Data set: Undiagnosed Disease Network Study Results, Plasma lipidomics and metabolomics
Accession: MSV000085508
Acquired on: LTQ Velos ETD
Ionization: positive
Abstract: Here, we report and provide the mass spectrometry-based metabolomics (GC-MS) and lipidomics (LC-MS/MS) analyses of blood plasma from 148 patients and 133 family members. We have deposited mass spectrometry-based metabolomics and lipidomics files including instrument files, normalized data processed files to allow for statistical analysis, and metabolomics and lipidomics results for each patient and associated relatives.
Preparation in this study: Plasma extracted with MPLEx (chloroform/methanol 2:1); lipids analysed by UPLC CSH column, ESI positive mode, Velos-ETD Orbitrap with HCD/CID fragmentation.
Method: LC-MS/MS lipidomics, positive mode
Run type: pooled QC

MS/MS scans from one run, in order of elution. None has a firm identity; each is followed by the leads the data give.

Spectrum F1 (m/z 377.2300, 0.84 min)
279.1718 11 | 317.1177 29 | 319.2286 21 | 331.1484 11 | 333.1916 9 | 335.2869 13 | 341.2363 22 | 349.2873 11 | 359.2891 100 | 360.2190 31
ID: Best ion formula, uncertain: C22H33O5+. A better scan would help confirm this. Much of the strong signal is not assigned to this ion.

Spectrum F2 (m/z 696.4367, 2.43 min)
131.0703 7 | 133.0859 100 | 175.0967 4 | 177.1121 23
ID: Tentatively HO-PEG15-OH, OCCOCCOCCOCCOCCOCCOCCOCCOCCOCCOCCOCCOCCOCCOCCO (C30H62O16, [M+NH4]+). Class: Organooxygen compounds.
Peaks:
177.1121 = C8H17O4+
175.0967 = C8H15O4+
133.0859 = C6H13O3+
131.0703 = C6H11O3+
Candidates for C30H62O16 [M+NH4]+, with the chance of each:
HO-PEG15-OH, OCCOCCOCCOCCOCCOCCOCCOCCOCCOCCOCCOCCOCCOCCOCCO: 0.61
something else: 0.39

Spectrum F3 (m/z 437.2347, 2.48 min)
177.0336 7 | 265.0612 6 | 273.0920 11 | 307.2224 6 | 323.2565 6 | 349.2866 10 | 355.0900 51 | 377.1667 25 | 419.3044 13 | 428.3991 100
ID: The ion is C18H38NaO10+. This ion alone may not settle the call. Much of the strong signal is not assigned to this ion.

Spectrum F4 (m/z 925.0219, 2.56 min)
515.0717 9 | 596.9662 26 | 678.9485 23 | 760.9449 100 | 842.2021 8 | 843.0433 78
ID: Probably not a sample metabolite as such: salt cluster ion, C22H33O22Na12+. A better scan would help confirm this.

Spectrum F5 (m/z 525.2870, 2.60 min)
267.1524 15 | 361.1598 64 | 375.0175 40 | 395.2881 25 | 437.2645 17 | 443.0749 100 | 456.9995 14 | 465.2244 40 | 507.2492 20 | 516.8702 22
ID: The ion is C22H46NaO12+. This ion alone may not settle the call.

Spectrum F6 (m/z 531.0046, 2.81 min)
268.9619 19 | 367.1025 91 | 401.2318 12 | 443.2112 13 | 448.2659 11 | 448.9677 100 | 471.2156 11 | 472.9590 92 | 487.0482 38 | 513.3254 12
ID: Likely inorganic or metal-containing ion. A better scan would help confirm this.

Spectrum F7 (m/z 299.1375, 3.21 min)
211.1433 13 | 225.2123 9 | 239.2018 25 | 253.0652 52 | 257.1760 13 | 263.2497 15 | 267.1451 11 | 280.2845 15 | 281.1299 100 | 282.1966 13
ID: Best ion formula, uncertain: C17H19N2O3+. A better scan would help confirm this. Much of the strong signal is not assigned to this ion.

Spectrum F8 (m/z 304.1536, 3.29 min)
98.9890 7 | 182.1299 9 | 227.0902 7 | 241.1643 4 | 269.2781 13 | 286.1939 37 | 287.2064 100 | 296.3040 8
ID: Best ion formula, uncertain: C17H22NO4+. Much of the strong signal is not assigned to this ion.

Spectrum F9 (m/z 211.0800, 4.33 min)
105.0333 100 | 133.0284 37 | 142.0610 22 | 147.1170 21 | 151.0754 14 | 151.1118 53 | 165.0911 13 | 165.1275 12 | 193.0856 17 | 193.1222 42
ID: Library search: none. No formula scored well. Low-mass fragments fit 165.0911 C10H13O2+, 151.1118 C10H15O+, 151.0754 C9H11O2+, 147.1170 C11H15+, 142.0610 C5H8N3O2+.

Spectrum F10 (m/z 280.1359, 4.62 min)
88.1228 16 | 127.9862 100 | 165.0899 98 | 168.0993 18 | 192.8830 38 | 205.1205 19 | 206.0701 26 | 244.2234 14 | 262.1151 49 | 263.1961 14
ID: The ion is C15H22NO2S+. A better scan would help confirm this. Much of the strong signal is not assigned to this ion.

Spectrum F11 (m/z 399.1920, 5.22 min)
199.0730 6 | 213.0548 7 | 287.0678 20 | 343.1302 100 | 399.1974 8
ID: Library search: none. Ranked ion formulas (unconfirmed): C20H32O6P+ (score 0.65, explains 92%); C25H28NaO3+ (score 0.09, explains 92%). The first would be C20H31O6P as [M+H]+. If C20H32O6P+: main product ions: 343.1302 C16H24O6P+, 287.0678 C12H16O6P+, 213.0548 C13H9O3+, 199.0730 C6H16O5P+. Neutral losses: C4H8 to 343.1302.

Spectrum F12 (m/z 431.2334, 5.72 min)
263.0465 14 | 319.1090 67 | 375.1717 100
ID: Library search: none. Ranked ion formulas (unconfirmed): C25H36O4P+ (score 0.32, explains 92%). Neutral losses: C4H8 to 375.1717.

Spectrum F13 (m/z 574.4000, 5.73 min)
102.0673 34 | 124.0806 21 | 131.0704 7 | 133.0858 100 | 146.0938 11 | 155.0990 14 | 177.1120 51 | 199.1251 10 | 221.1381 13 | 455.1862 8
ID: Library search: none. No formula scored well. Low-mass fragments fit 133.0858 C6H13O3+, 131.0704 C6H11O3+. Possible markers: 133.0858 (polyethylene glycol unit).

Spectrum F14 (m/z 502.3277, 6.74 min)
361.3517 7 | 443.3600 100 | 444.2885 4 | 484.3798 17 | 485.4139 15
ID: Best ion formula, uncertain: C26H49NO6P+. A better scan would help confirm this.

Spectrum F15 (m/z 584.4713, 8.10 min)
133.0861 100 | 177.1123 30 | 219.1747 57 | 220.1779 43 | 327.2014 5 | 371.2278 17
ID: C30H66NO9+; most likely C30H62O9 as [M+NH4]+. No structure assigned. Class: Organooxygen compounds.
Peaks:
371.2278 = C16H35O9+
327.2014 = C14H31O8+
219.1747 = C15H23O+
177.1123 = C8H17O4+
133.0861 = C6H13O3+
Candidates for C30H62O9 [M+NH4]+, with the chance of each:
CCCCCCCCCCCCCCOCCOCCOCCOCCOCCOCCOCCOCCO: 0.50
something else: 0.50
